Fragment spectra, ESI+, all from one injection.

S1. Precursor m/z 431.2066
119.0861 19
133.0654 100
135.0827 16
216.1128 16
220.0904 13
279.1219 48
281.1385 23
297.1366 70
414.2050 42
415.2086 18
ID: Tentative composition C24H31O7+. A better scan would help confirm this. Estimated probability 0.73. Observed at 0.6 min.
Peak formulas, by exact mass: 119.0861 = C9H11+ | 133.0654 = C9H9O+ | 279.1219 = C15H19O5+ | 281.1385 = C15H21O5+ | 414.2050 = C24H30O6+•

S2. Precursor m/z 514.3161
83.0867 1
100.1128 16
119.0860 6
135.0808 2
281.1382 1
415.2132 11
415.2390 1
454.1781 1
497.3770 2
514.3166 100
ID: Ranked ion formulas (unconfirmed): C30H44NO6+ (score 0.51, explains 77%); C27H48NO6S+ (score 0.12, explains 81%). Under C30H44NO6+: peaks explained: 415.2132 C24H31O6+, 281.1382 C15H21O5+, 135.0808 C9H11O+, 119.0860 C9H11+, 100.1128 C6H14N+, 83.0867 C6H11+. Observed at 0.6 min.

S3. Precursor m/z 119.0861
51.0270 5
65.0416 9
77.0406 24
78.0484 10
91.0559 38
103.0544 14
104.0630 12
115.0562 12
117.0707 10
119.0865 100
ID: Tentative composition C9H11+. Possibly formed in the source. Observed at 0.7 min.

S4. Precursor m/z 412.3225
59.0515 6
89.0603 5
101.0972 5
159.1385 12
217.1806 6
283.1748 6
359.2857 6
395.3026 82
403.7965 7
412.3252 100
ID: Small ions: 101.0972 C6H13O+, 89.0603 C4H9O2+. Observed at 0.7 min.

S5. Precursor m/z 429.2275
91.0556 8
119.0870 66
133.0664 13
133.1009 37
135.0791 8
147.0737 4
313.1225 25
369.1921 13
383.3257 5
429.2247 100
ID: Small ions: 133.1009 C10H13+. Observed at 0.8 min.

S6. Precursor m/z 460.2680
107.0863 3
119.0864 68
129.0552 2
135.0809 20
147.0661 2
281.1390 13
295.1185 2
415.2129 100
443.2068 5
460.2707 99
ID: Tentative composition C26H38NO6+. Estimated probability 0.59. Observed at 0.8 min.
Peak formulas, by exact mass: 119.0864 = C9H11+ | 135.0809 = C9H11O+ | 281.1390 = C15H21O5+ | 415.2129 = C24H31O6+ | 460.2707 = C26H38NO6+ precursor

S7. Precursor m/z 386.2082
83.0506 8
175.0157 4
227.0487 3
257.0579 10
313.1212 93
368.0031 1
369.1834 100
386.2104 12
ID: Tentative composition C19H33NO5P+. Estimated probability 0.57. Observed at 0.8 min.
Peak formulas, by exact mass: 175.0157 = C6H8O4P+ | 257.0579 = C11H14O5P+ | 313.1212 = C15H22O5P+ | 369.1834 = C19H30O5P+ | 386.2104 = C19H33NO5P+ precursor

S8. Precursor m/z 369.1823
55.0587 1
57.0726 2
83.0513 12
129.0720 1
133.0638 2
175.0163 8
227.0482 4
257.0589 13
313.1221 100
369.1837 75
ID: Ranked ion formulas (unconfirmed): C24H26NaO2+ (score 0.09, explains 70%). Neutral losses: C4H8 to 313.1221. Observed at 0.9 min.

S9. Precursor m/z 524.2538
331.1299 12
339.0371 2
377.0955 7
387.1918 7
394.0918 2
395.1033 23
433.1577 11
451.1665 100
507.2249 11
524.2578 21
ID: Unassigned. Observed at 0.9 min.

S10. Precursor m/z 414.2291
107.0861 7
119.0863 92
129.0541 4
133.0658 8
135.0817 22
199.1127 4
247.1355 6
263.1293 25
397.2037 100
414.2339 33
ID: C24H32NO5+; most likely C24H28O5 as [M+NH4]+. No structure assigned. Estimated probability 0.88. Observed at 1.0 min.
Peak formulas, by exact mass: 107.0861 = C8H11+ | 119.0863 = C9H11+ | 129.0541 = C6H9O3+ | 133.0658 = C9H9O+ | 135.0817 = C9H11O+ | 199.1127 = C14H15O+ | 263.1293 = C15H19O4+ | 397.2037 = C24H29O5+

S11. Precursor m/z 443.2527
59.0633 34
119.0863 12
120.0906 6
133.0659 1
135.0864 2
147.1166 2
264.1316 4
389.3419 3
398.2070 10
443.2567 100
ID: Small ions: 147.1166 C11H15+, 119.0863 C9H11+. Observed at 1.0 min.

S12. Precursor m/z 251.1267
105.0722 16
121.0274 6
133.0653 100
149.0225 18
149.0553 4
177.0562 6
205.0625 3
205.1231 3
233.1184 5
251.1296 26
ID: C14H19O4+; most likely C14H18O4 as [M+H]+. No structure assigned. A better scan would help confirm this. Estimated probability 0.87. Observed at 1.0 min.
Peak formulas, by exact mass: 133.0653 = C9H9O+ | 149.0225 = C8H5O3+ | 233.1184 = C14H17O3+ | 251.1296 = C14H19O4+ precursor
Chance of each structure for C14H18O4 [M+H]+: 2-methylpropanoyloxymethyl 4-ethylbenzoate, CCc1ccc(C(=O)OCOC(=O)C(C)C)cc1 0.14 | none of these 0.86

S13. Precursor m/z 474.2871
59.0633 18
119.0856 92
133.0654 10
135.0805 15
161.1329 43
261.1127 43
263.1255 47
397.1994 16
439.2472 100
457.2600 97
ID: Ranked ion formulas (unconfirmed): C27H40NO6+ (score 0.61, explains 79%). Under C27H40NO6+: assigned ions: 457.2600 C27H37O6+, 439.2472 C27H35O5+, 397.1994 C24H29O5+, 261.1127 C15H17O4+, 161.1329 C12H17+, 135.0805 C9H11O+, 133.0654 C9H9O+, 119.0856 C9H11+. Observed at 1.0 min.

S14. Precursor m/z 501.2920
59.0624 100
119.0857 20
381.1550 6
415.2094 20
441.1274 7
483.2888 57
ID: Tentative composition C28H41N2O6+. Another ion of the same compound would help confirm this. Observed at 1.0 min.

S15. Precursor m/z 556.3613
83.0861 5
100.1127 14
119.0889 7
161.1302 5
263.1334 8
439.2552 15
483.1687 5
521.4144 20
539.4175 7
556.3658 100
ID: Small ions: 100.1127 C6H14N+, 83.0861 C6H11+. Observed at 1.0 min.

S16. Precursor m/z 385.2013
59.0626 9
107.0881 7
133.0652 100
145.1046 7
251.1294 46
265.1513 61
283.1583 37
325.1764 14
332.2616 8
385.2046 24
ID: C23H29O5+; most likely C23H28O5 as [M+H]+. No structure assigned. A better scan would help confirm this. Estimated probability 0.74. Observed at 1.1 min.
Peak formulas, by exact mass: 133.0652 = C9H9O+ | 251.1294 = C14H19O4+ | 385.2046 = C23H29O5+ precursor

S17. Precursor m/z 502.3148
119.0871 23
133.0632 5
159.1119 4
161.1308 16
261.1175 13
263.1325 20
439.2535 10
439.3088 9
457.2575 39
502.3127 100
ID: Neutral losses: C2H7N to 457.2575. Observed at 1.1 min.

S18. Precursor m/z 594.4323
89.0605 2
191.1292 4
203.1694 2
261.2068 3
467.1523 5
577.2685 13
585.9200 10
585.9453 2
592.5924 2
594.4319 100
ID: Small ions: 89.0605 C4H9O2+. Often a marker: 89.0605 (polyethylene glycol unit); isomers are possible. Observed at 1.1 min.

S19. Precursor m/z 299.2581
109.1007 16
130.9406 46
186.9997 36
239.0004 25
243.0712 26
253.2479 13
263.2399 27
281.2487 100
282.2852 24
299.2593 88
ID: Ion formula C18H35O3+; adduct and structure open. A better scan would help confirm this. Observed at 1.1 min.

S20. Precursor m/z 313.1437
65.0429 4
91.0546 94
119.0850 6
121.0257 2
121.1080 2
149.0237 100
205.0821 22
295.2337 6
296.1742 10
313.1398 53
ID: Small ions: 119.0850 C9H11+, 91.0546 C7H7+. Often a marker: 91.0546 (benzyl or tropylium); isomers are possible. Observed at 1.1 min.

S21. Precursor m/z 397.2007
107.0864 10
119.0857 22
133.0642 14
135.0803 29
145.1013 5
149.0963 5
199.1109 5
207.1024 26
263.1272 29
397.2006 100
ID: Tentative composition C24H29O5+. Estimated probability 0.58. Observed at 1.1 min.
Peak formulas, by exact mass: 107.0864 = C8H11+ | 119.0857 = C9H11+ | 133.0642 = C9H9O+ | 135.0803 = C9H11O+ | 145.1013 = C11H13+ | 149.0963 = C10H13O+ | 199.1109 = C14H15O+ | 207.1024 = C12H15O3+ | 263.1272 = C15H19O4+ | 397.2006 = C24H29O5+ precursor
Chance of each structure for C24H30O6 [M+H-H2O]+: Dimethyldibenzylidene sorbitol, Cc1ccc(C2OC3COC(c4ccc(C)c(C)c4)OC3C(C(O)CO)O2)cc1C 0.10 | Cc1cc(C)cc(C2OC3COC(c4cc(C)cc(C)c4)OC3C(C(O)CO)O2)c1 0.03 | none of these 0.87

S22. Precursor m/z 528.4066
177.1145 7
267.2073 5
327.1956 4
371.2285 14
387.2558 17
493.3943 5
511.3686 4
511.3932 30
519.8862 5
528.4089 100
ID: Tentative composition C26H58NO9+. A better scan would help confirm this. Observed at 1.2 min.

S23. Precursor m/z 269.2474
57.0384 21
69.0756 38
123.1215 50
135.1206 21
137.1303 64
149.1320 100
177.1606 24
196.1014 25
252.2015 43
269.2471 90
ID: Tentative composition C17H33O2+. A better scan would help confirm this. Observed at 1.2 min.

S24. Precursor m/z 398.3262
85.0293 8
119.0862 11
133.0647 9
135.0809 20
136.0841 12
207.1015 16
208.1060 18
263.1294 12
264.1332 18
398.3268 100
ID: Tentative composition C23H44NO4+. Observed at 1.2 min.

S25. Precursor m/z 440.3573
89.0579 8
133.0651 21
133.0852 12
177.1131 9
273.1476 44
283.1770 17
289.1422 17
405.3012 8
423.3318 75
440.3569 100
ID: [M+NH4]+ of C22H46O7; a weak lead is CCCCCCCCCCOCCOCCOCCOCCOCCOCCO or something close to it. Estimated probability 0.56. Observed at 1.2 min.
Peak formulas, by exact mass: 133.0651 = C9H9O+ | 133.0852 = C6H13O3+ | 177.1131 = C8H17O4+ | 283.1770 = C12H27O7+ | 423.3318 = C22H47O7+ | 440.3569 = C22H50NO7+ precursor
Chance of each structure for C22H46O7 [M+NH4]+: CCCCCCCCCCOCCOCCOCCOCCOCCOCCO 0.56 | CC(C)CCCCCCCOCCOCCOCCOCCOCCOCCO 0.04 | CCCCCC(CCC)COCCOCCOCCOCCOCCOCCO 0.03 | none of these 0.37

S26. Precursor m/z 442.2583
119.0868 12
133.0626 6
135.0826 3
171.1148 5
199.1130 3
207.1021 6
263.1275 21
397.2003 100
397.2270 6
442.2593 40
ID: Neutral losses: C2H7N to 397.2003. Small ions: 119.0868 C9H11+. Observed at 1.2 min.

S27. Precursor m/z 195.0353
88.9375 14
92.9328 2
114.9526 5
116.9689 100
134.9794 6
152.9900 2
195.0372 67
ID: Likely inorganic or metal-containing ion. Estimated probability 0.80. Observed at 1.3 min.

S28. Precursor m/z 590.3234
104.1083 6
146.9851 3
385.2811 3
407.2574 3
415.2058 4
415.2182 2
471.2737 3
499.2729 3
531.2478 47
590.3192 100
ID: Tentatively the lipid LPC 22:6 (C30H50NO7P, [M+Na]+). A better scan would help confirm this. Estimated probability 0.63. Observed at 1.3 min.
Peak formulas, by exact mass: 146.9851 = C4H4O4P+ | 531.2478 = C27H41NaO7P+ | 590.3192 = C30H50NNaO7P+ precursor

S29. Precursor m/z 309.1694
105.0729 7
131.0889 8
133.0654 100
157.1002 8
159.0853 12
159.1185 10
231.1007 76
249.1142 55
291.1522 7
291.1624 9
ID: Tentative composition C17H25O5+. A better scan would help confirm this. Estimated probability 0.73. Observed at 1.4 min.
Peak formulas, by exact mass: 133.0654 = C9H9O+ | 231.1007 = C14H15O3+ | 249.1142 = C14H17O4+

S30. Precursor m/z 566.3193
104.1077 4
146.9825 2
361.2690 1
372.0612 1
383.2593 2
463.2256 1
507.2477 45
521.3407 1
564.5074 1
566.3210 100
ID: Likely the lipid LPC 20:4 (C28H50NO7P, [M+Na]+). Estimated probability 0.87. Observed at 1.4 min.
Peak formulas, by exact mass: 104.1077 = C5H14NO+ | 146.9825 = C2H5NaO4P+ | 507.2477 = C25H41NaO7P+ | 566.3210 = C28H50NNaO7P+ precursor

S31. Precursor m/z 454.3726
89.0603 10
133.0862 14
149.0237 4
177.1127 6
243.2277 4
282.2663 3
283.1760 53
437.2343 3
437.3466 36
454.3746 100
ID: [M+NH4]+ of C23H48O7; a weak lead is CCCCCCCCCCCOCCOCCOCCOCCOCCOCCO or something close to it. Estimated probability 0.50. Observed at 1.4 min.
Peak formulas, by exact mass: 89.0603 = C4H9O2+ | 133.0862 = C6H13O3+ | 177.1127 = C8H17O4+ | 283.1760 = C12H27O7+ | 437.3466 = C23H49O7+ | 454.3746 = C23H52NO7+ precursor
Chance of each structure for C23H48O7 [M+NH4]+: CCCCCCCCCCCOCCOCCOCCOCCOCCOCCO 0.39 | CCCCCCCCCC(C)OCCOCCOCCOCCOCCOCCO (in silico) 0.03 | none of these 0.58

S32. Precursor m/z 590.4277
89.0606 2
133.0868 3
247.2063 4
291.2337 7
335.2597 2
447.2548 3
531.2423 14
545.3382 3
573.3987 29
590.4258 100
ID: [M+NH4]+ of C31H56O9; a weak lead is CCCCCCCCCc1ccc(OCCOCCOCCOCCOCCOCCOCCOCCO)cc1 or something close to it. Estimated probability 0.52. Observed at 1.5 min.
Peak formulas, by exact mass: 247.2063 = C17H27O+ | 291.2337 = C19H31O2+ | 573.3987 = C31H57O9+ | 590.4258 = C31H60NO9+ precursor
Chance of each structure for C31H56O9 [M+NH4]+: CCCCCCCCCc1ccc(OCCOCCOCCOCCOCCOCCOCCOCCO)cc1 0.43 | CCCCCCC(C)(C)c1ccc(OCCOCCOCCOCCOCCOCCOCCOCCO)cc1 0.11 | CCCCC(CCCC)c1ccc(OCCOCCOCCOCCOCCOCCOCCOCCO)cc1 0.04 | CCC(C)CCC(CC)c1ccc(OCCOCCOCCOCCOCCOCCOCCOCCO)cc1 0.04 | none of these 0.38

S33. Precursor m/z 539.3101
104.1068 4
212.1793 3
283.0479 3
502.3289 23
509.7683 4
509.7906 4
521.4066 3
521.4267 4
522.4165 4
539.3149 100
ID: Small ions: 104.1068 C5H14NO+. Often a marker: 104.1068 (choline); isomers are possible. Observed at 1.5 min.

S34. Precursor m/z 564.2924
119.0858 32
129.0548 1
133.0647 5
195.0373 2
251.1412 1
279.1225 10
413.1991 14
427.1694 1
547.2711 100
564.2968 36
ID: Tentative composition C33H42NO7+. Estimated probability 0.57. Observed at 1.5 min.
Peak formulas, by exact mass: 119.0858 = C9H11+ | 133.0647 = C9H9O+ | 279.1225 = C15H19O5+ | 547.2711 = C33H39O7+ | 564.2968 = C33H42NO7+ precursor

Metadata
Organism or sample type: Homo sapiens
Method: positive mode
Time: baseline
Clinical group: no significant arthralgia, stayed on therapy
Treatment: before aromatase inhibitor therapy
Material: serum
Data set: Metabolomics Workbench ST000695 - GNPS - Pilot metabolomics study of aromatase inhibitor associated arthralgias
